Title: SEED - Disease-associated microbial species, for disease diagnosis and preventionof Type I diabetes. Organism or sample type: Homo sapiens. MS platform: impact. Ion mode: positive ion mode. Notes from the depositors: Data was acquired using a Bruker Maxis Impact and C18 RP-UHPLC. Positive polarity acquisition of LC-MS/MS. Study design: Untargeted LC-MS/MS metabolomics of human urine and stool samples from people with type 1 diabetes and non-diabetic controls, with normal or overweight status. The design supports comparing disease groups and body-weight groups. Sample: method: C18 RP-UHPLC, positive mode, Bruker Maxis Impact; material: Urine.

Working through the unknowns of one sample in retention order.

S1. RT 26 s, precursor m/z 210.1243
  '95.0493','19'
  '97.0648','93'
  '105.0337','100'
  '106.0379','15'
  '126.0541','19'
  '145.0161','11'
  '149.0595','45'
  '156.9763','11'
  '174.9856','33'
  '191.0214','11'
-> Tentative composition C10H16N3O2+. Another ion of the same compound would help confirm this. Confidence 0.63.
Fragment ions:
- 95.0493 = C6H7O+
- 97.0648 = C6H9O+
- 105.0337 = C7H5O+
- 126.0541 = C6H8NO2+ (loss of C4H8N2)
- 149.0595 = C9H9O2+ (loss of CH7N3)

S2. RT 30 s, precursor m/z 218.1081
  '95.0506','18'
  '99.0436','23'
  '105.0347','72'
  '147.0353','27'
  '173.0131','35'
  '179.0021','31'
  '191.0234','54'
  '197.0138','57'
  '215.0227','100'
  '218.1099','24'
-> Formula: undetermined. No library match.

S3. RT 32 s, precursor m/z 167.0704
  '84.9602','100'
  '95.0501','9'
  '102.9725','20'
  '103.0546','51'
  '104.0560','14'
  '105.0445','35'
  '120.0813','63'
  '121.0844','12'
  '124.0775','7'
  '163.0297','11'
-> Precursor loses CH2O2 + H2O to 103.0546. Formula: undetermined. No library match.

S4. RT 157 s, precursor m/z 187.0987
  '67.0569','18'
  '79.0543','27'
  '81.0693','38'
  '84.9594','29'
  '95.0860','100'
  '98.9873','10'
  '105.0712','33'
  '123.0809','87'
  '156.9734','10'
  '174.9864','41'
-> Likely formula C9H14O4 ([M+H]+, ion C9H15O4+). This scan alone may not settle the call. Confidence 0.89.
Fragment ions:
- 79.0543 = C6H7+
- 81.0693 = C6H9+
- 95.0860 = C7H11+ (loss of C2H4O4)
- 105.0712 = C8H9+ (loss of CH6O4)
- 123.0809 = C8H11O+ (loss of CH2O2 + H2O)

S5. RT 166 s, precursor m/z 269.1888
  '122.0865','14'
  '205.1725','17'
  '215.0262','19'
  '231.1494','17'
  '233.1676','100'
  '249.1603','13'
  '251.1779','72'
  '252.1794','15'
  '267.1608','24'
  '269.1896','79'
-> Precursor loses H2O to 251.1779, 2 H2O to 233.1676, CH2O2 + H2O to 205.1725. Ranked ion formulas (unconfirmed): C14H25N2O3+ 0.60. The first would be C14H24N2O3 as [M+H]+. If C14H25N2O3+: fragments: 251.1779 C14H23N2O2+, 233.1676 C14H21N2O+, 205.1725 C13H21N2+. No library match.

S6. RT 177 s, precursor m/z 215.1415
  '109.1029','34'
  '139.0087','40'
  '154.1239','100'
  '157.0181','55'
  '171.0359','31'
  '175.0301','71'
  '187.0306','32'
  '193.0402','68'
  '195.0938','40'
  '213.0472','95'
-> Low-mass fragments fit 109.1029 C8H13+. Formula: undetermined. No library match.

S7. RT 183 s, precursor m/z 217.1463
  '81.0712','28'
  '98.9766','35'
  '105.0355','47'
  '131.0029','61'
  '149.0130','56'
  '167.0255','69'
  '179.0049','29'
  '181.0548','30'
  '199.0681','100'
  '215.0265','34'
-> Tentative composition C11H21O4+. Much of the strong signal is not assigned to this ion.

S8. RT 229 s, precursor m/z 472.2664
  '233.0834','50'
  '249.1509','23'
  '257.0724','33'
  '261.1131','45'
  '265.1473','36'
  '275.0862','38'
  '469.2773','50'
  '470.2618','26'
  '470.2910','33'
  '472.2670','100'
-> Formula: undetermined. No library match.
